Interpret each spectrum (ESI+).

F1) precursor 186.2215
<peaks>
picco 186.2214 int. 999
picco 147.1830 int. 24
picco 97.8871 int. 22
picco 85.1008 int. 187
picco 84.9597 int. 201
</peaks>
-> Composition C12H28N+; not identified further. tR 269 s.

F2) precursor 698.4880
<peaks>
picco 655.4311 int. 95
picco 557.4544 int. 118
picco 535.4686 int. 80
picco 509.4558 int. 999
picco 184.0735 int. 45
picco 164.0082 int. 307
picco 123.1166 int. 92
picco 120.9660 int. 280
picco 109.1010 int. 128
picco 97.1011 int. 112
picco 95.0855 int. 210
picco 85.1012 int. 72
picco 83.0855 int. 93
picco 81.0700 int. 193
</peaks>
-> Small ions: 123.1166 C9H15+, 109.1010 C8H13+, 97.1011 C7H13+, 95.0855 C7H11+, 85.1012 C6H13+, 83.0855 C6H11+, 81.0700 C6H9+. tR 327 s.

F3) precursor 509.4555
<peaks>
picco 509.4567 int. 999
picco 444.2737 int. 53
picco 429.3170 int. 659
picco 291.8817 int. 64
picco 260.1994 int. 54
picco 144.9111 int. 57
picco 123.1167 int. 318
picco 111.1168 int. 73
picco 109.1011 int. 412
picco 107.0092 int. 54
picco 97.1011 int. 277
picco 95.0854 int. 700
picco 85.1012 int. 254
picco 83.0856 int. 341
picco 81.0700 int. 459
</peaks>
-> Tentative composition C32H61O4+. tR 309 s.
Assigned peaks: 81.0700 C6H9+; 83.0856 C6H11+; 85.1012 C6H13+; 95.0854 C7H11+; 97.1011 C7H13+; 109.1011 C8H13+; 111.1168 C8H15+; 123.1167 C9H15+; 509.4567 precursor

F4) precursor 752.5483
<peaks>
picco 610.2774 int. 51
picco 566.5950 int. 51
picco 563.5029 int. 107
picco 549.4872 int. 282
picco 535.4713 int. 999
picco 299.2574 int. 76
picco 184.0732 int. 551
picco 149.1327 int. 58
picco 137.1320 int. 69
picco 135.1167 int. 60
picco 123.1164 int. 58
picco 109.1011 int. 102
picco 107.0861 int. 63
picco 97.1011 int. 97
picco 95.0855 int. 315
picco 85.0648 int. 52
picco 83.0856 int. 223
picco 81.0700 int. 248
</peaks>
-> Tentative composition C39H79NO10P+. tR 339 s.
Assigned peaks: 81.0700 C6H9+; 83.0856 C6H11+; 85.0648 C5H9O+; 95.0855 C7H11+; 97.1011 C7H13+; 107.0861 C8H11+; 109.1011 C8H13+; 123.1164 C9H15+; 135.1167 C10H15+; 137.1320 C10H17+; 149.1327 C11H17+; 184.0732 C5H15NO4P+; 299.2574 C18H35O3+; 535.4713 C34H63O4+; 549.4872 C35H65O4+; 563.5029 C36H67O4+ (loss of C3H12NO6P)

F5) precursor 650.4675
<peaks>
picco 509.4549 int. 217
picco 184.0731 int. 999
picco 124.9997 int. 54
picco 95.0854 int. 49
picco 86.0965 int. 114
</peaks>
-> Ranked ion formulas (unconfirmed): C34H70NO6P2+ (100% of fragment height). Under C34H70NO6P2+: fragment formulas: 95.0854 C7H11+, 86.0965 C5H12N+. tR 331 s.

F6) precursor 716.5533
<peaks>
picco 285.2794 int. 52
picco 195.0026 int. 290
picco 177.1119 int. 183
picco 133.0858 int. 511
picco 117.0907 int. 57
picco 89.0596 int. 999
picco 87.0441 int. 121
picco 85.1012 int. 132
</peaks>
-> Ion C36H78NO12+, likely [M+NH4]+ of C36H74O12; structure open. tR 339 s.
Assigned peaks: 85.1012 C6H13+; 87.0441 C4H7O2+; 89.0596 C4H9O2+; 117.0907 C6H13O2+; 133.0858 C6H13O3+; 177.1119 C8H17O4+; 285.2794 C18H37O2+
Possible structures for C36H74O12 [M+NH4]+ (probability): CCCCCCCCCCCCCCOCCOCCOCCOCCOCCOCCOCCOCCOCCOCCOCCO: 0.46; other: 0.54

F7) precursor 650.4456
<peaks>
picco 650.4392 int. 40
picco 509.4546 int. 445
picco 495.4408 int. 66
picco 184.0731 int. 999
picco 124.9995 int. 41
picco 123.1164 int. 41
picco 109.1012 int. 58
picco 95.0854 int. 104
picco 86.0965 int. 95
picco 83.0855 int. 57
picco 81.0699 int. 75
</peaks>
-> Small ions: 109.1012 C8H13+, 95.0854 C7H11+, 86.0965 C5H12N+, 83.0855 C6H11+, 81.0699 C6H9+. tR 334 s.

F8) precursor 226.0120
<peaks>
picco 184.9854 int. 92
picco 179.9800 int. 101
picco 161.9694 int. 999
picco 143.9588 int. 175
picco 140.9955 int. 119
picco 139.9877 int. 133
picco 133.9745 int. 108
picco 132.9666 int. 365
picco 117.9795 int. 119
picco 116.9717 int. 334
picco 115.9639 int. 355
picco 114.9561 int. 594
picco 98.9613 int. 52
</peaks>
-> Reads as inorganic or metal-containing ion. tR 465 s.

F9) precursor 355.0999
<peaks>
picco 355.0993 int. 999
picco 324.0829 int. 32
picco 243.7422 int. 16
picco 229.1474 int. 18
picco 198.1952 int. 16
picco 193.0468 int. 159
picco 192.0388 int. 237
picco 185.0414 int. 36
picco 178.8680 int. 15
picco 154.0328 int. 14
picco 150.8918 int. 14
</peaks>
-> [M+Na]+ of C14H20O9; a weak lead is Leonuriside A, COc1cc(O)cc(OC)c1OC1OC(CO)C(O)C(O)C1O or something close to it. tR 45 s.
Assigned peaks: 185.0414 C6H10NaO5+ (loss of C8H10O4); 192.0388 C8H9NaO4+•; 193.0468 C8H10NaO4+ (loss of C6H10O5); 355.0993 precursor
Possible structures for C14H20O9 [M+Na]+ (probability): Leonuriside A, COc1cc(O)cc(OC)c1OC1OC(CO)C(O)C(O)C1O: 0.32; Koaburaside, COc1cc(OC2OC(CO)C(O)C(O)C2O)cc(OC)c1O: 0.16; other: 0.52

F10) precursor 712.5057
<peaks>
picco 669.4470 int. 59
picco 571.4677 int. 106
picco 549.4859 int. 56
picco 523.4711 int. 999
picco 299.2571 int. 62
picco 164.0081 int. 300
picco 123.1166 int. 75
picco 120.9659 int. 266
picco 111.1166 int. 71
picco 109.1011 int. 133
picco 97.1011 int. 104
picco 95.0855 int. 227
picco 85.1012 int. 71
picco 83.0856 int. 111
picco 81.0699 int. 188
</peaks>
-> Small ions: 123.1166 C9H15+, 111.1166 C8H15+, 109.1011 C8H13+, 97.1011 C7H13+, 95.0855 C7H11+, 85.1012 C6H13+, 83.0856 C6H11+, 81.0699 C6H9+. tR 462 s.

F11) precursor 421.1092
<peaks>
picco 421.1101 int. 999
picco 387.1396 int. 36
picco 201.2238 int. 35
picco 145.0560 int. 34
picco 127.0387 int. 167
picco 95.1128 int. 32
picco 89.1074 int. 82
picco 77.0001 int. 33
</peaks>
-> Tentative composition C15H26KO11+. This ion alone may not settle the call. tR 33 s.

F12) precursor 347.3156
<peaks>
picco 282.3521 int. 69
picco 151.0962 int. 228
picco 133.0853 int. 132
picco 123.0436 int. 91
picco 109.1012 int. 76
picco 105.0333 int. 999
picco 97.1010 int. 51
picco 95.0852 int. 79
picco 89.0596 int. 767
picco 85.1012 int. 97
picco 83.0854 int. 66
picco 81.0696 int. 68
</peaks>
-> Ion C20H43O4+, likely [M+H]+ of C20H42O4; structure open. tR 343 s.
Assigned peaks: 81.0696 C6H9+; 83.0854 C6H11+; 85.1012 C6H13+; 95.0852 C7H11+; 97.1010 C7H13+; 109.1012 C8H13+; 151.0962 C6H15O4+ (loss of C14H28)
Possible structures for C20H42O4 [M+H]+ (probability): 2-[2-(2-tetradecoxyethoxy)ethoxy]ethanol, CCCCCCCCCCCCCCOCCOCCOCCO: 0.39; 2-[2-(2-tetradecan-5-yloxyethoxy)ethoxy]ethanol, CCCCCCCCCC(CCCC)OCCOCCOCCO: 0.03; other: 0.58

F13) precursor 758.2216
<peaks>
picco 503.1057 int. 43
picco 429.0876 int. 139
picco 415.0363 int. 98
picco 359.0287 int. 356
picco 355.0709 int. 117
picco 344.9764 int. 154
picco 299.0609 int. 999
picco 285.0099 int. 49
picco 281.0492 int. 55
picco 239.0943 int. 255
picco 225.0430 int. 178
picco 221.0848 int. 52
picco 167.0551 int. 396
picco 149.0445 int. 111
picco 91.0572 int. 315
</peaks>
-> Reads as siloxane background ion. tR 371 s.

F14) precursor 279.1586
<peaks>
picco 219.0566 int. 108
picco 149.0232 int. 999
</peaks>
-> Likely Dibutyl phthalate, CCCCOC(=O)c1ccccc1C(=O)OCCCC or a close isomer (C16H22O4, [M+H]+). tR 322 s.
Assigned peaks: 149.0232 C8H5O3+ (loss of C8H18O)
Possible structures for C16H22O4 [M+H]+ (probability): Dibutyl phthalate, CCCCOC(=O)c1ccccc1C(=O)OCCCC: 0.80; Diisobutyl phthalate, CC(C)COC(=O)c1ccccc1C(=O)OCC(C)C: 0.06; other: 0.14

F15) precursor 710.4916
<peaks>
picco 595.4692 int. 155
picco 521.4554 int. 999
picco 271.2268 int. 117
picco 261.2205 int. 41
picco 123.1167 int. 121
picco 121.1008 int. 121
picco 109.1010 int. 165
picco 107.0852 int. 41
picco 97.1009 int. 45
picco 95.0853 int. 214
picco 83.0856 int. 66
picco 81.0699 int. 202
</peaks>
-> Small ions: 123.1167 C9H15+, 121.1008 C9H13+, 109.1010 C8H13+, 95.0853 C7H11+, 83.0856 C6H11+, 81.0699 C6H9+. tR 342 s.

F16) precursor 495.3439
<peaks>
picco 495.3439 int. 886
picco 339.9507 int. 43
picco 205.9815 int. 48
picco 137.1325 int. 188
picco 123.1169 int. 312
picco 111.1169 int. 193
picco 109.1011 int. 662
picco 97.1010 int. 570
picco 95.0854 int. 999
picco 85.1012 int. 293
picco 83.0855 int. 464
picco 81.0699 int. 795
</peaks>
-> Tentative composition C30H48NaO4+. This ion alone may not settle the call. tR 330 s.
Assigned peaks: 81.0699 C6H9+; 83.0855 C6H11+; 85.1012 C6H13+; 95.0854 C7H11+; 97.1010 C7H13+; 109.1011 C8H13+; 111.1169 C8H15+; 123.1169 C9H15+; 137.1325 C10H17+; 495.3439 precursor

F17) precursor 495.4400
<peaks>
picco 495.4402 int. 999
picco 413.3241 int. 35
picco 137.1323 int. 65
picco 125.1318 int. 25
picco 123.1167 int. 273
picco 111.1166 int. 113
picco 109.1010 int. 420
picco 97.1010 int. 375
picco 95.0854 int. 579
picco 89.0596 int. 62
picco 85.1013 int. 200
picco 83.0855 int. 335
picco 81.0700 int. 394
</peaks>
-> Tentative composition C31H59O4+. tR 327 s.
Assigned peaks: 81.0700 C6H9+; 83.0855 C6H11+; 85.1013 C6H13+; 95.0854 C7H11+; 97.1010 C7H13+; 109.1010 C8H13+; 111.1166 C8H15+; 123.1167 C9H15+; 125.1318 C9H17+; 137.1323 C10H17+; 495.4402 precursor

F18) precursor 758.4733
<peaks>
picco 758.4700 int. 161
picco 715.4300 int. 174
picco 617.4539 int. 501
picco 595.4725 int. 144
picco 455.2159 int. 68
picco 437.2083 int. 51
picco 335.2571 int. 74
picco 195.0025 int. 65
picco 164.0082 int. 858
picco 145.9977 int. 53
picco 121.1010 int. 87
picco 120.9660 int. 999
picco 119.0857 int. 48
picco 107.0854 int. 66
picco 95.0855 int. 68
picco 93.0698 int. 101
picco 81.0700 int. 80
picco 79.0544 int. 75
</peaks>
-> Composition C41H70NNaO8P+; not identified further. tR 462 s.
Assigned peaks: 79.0544 C6H7+; 81.0700 C6H9+; 93.0698 C7H9+; 95.0855 C7H11+; 107.0854 C8H11+; 119.0857 C9H11+; 121.1010 C9H13+; 145.9977 C2H6NNaO3P+; 164.0082 C2H8NNaO4P+; 195.0025 C3H9NaO6P+; 335.2571 C21H35O3+; 437.2083 C23H34O6P+; 455.2159 C21H37NaO7P+; 595.4725 C39H63O4+ (loss of C2H7NNaO4P); 715.4300 C39H65NaO8P+ (loss of C2H5N); 758.4700 precursor

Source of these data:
Sample origin: Cucumis melo and Bacillus subtilis
Mass spectrometer: Q Exactive
Preparation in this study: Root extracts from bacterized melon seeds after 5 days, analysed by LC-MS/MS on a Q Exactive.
This injection: setting: root position: mitad; material: seed root; time: 5 days; genotype: eps knockout
Project: Bacterized roots 3
Tags: bacterial interactions
